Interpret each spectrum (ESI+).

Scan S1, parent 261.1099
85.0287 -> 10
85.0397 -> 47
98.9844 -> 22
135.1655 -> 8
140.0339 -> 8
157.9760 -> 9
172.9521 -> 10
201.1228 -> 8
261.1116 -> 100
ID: Best ion formula, uncertain: C10H22KO5+. Another ion of the same compound would help confirm this. Retention time: 0.5 min.

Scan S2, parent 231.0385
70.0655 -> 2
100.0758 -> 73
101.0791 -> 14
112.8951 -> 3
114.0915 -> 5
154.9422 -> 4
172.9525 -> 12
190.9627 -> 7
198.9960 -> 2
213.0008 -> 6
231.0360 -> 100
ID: Unassigned. Retention time: 0.3 min.

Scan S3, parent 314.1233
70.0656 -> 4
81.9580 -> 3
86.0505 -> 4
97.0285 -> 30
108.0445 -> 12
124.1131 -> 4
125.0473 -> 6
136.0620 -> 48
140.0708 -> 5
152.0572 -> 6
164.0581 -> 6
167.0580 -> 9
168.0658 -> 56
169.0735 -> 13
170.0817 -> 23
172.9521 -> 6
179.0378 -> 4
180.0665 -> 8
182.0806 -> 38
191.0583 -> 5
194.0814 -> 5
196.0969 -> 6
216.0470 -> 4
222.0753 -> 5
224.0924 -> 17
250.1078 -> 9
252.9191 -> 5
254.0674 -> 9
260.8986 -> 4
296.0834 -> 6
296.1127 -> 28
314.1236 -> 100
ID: Best ion formula, uncertain: C14H20NO7+. Another ion of the same compound would help confirm this. (p = 0.63). Retention time: 0.4 min.
Annotated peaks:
  70.0656: C4H8N+
  97.0285: C5H5O2+
  108.0445: C6H6NO+
  124.1131: C8H14N+
  125.0473: C6H7NO2+•
  140.0708: C7H10NO2+
  167.0580: C8H9NO3+•
  168.0658: C8H10NO3+
  169.0735: C8H11NO3+•
  170.0817: C8H12NO3+
  180.0665: C9H10NO3+
  182.0806: C9H12NO3+
  194.0814: C10H12NO3+
  196.0969: C10H14NO3+
  222.0753: C11H12NO4+ (loss of C3H8O3)
  224.0924: C11H14NO4+ (loss of C3H6O3)
  250.1078: C13H16NO4+ (loss of CH2O2 + H2O)
  296.1127: C14H18NO6+ (loss of H2O)
  314.1236: C14H20NO7+ (precursor)

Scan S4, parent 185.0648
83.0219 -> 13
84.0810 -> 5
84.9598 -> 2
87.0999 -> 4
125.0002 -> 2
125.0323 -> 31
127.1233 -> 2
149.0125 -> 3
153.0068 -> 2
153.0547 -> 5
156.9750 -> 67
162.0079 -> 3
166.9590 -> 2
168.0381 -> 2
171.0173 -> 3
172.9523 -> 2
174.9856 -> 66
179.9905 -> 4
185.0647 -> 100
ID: No confident match or formula. Retention time: 0.3 min.

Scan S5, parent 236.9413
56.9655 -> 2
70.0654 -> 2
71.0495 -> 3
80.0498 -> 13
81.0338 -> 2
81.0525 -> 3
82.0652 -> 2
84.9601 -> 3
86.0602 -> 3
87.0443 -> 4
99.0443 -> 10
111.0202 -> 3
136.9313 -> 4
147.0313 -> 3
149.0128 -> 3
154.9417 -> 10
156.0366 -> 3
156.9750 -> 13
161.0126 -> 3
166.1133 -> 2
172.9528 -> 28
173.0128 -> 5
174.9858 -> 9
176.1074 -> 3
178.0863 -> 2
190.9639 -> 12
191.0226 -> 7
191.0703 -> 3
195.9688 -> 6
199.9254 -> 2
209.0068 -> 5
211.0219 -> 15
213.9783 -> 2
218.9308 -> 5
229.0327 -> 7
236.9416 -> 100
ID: Reads as inorganic or metal-containing ion. This scan alone may not settle the call. (p = 0.78). Retention time: 0.4 min.

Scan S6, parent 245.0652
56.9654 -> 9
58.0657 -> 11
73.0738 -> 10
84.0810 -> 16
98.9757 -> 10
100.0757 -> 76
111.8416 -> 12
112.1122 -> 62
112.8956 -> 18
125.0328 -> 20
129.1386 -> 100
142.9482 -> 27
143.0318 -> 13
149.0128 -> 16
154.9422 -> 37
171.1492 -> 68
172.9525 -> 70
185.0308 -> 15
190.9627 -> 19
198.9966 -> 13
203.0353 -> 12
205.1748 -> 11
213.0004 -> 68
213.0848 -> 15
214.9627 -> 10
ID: Low-mass fragments fit 58.0657 C3H8N+. Retention time: 0.3 min.

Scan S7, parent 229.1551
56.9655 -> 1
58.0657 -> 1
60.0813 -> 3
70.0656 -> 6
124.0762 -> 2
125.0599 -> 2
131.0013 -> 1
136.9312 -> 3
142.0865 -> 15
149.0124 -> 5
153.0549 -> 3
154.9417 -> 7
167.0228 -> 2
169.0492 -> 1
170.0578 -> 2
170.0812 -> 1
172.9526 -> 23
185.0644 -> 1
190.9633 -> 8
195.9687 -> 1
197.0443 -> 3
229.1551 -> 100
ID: Best ion formula, uncertain: C11H21N2O3+. Retention time: 0.4 min.

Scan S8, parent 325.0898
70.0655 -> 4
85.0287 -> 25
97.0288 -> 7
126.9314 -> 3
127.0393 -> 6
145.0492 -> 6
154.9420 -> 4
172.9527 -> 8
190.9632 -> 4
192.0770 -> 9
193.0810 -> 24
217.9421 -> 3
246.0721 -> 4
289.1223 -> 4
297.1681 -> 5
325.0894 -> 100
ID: Low-mass fragments fit 127.0393 C6H7O3+, 97.0288 C5H5O2+, 85.0287 C4H5O2+, 70.0655 C4H8N+. Retention time: 0.5 min.

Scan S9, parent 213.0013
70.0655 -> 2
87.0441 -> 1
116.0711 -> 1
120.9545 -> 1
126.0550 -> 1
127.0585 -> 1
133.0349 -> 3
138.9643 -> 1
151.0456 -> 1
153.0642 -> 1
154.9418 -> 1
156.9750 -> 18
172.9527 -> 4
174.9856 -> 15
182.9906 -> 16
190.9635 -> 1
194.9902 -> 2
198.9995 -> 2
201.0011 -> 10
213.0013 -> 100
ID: Precursor loses H2O to 194.9902, CH2O to 182.9906, HPO3 to 133.0349. Retention time: 0.3 min.

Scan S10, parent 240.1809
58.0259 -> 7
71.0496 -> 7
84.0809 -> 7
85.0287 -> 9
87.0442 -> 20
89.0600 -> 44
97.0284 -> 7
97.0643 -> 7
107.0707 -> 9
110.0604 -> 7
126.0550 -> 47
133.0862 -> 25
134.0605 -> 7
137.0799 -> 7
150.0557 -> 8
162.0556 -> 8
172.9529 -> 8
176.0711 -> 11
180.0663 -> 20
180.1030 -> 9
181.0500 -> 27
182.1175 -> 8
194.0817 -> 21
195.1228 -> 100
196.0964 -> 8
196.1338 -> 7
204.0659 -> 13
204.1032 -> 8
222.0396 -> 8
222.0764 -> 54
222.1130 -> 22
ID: Ion formula C10H26NO5+; adduct and structure open. This scan alone may not settle the call. Retention time: 0.5 min.

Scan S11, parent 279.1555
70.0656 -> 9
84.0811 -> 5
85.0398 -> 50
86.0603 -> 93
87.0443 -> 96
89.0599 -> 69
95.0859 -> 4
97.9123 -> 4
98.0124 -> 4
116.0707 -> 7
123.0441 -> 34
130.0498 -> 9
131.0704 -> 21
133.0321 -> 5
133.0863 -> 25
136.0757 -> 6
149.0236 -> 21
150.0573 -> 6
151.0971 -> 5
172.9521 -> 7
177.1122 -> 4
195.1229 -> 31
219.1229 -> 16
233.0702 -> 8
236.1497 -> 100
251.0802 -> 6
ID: Best ion formula, uncertain: C11H23N2O6+. Class: Carboxylic acids and derivatives. (p = 0.82). Retention time: 0.5 min.
Annotated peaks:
  70.0656: C4H8N+
  84.0811: C5H10N+
  85.0398: C3H5N2O+
  86.0603: C4H8NO+
  87.0443: C4H7O2+
  89.0599: C4H9O2+
  95.0859: C7H11+
  116.0707: C5H10NO2+
  123.0441: C7H7O2+
  130.0498: C5H8NO3+
  131.0704: C6H11O3+
  133.0863: C6H13O3+
  136.0757: C8H10NO+
  149.0236: C8H5O3+
  151.0971: C6H15O4+
  177.1122: C8H17O4+
  195.1229: C8H19O5+ (loss of C3H4N2O)
  219.1229: C10H19O5+ (loss of CH4N2O)
  236.1497: C10H22NO5+ (loss of HNCO)

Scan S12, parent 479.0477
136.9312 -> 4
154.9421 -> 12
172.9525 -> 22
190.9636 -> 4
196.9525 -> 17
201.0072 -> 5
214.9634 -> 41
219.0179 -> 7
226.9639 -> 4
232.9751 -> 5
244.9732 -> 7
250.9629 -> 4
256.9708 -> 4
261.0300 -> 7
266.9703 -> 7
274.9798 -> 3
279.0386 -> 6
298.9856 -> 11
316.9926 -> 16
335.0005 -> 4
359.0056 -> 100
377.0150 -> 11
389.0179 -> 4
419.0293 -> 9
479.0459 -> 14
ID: Reads as inorganic or metal-containing ion. This scan alone may not settle the call. (p = 0.68). Retention time: 0.4 min.

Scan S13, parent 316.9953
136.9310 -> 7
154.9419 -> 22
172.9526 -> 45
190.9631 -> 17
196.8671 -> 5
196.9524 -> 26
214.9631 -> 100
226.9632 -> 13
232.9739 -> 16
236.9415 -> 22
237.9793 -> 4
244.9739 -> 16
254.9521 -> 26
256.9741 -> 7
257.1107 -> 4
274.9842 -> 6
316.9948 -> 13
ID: Reads as inorganic or metal-containing ion. (p = 0.80). Retention time: 0.4 min.

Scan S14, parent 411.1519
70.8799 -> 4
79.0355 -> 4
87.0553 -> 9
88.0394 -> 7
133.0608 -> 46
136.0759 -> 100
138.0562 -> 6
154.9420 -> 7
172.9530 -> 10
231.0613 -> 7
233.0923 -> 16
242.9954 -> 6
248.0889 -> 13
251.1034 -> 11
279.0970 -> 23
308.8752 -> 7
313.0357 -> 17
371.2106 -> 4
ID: [M+H]+ of C17H22N4O8; a weak lead is Tyr-Asp-Asn, NC(=O)CC(NC(=O)C(CC(=O)O)NC(=O)C(N)Cc1ccc(O)cc1)C(=O)O or something close to it. Class: Polypeptides. (p = 0.61). Retention time: 0.4 min.
Annotated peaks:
  87.0553: C3H7N2O+
  88.0394: C3H6NO2+
  133.0608: C4H9N2O3+
  136.0759: C8H10NO+
  231.0613: C8H11N2O6+
  233.0923: C12H13N2O3+
  251.1034: C12H15N2O4+
  279.0970: C13H15N2O5+
Chance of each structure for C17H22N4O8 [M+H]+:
  Tyr-Asp-Asn, NC(=O)CC(NC(=O)C(CC(=O)O)NC(=O)C(N)Cc1ccc(O)cc1)C(=O)O: 0.61
  none of these: 0.39

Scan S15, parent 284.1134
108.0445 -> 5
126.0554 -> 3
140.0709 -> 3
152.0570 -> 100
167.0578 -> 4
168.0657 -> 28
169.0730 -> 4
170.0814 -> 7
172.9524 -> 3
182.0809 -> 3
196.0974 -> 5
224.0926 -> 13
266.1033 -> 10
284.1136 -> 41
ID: Best ion formula, uncertain: C13H18NO6+. This scan alone may not settle the call. Some main peaks are unassigned, so the spectrum may be mixed. Retention time: 0.4 min.

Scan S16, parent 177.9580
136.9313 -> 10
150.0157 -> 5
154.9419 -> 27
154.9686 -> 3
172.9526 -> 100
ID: Reads as inorganic or metal-containing ion. (p = 0.80). Retention time: 0.3 min.

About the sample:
Species: Homo sapiens
Mass spectrometer: Q Exactive
Study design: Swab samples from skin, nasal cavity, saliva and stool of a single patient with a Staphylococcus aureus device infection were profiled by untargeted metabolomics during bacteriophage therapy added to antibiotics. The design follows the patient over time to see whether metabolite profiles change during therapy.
Time: day 18
Material: saliva swab
Extract: methanol-water (4:1)
Method: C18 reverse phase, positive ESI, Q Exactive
Clinical group: Staphylococcus aureus device infection
Treatment: bacteriophage therapy with antibiotics
Data set: Bacteriophage
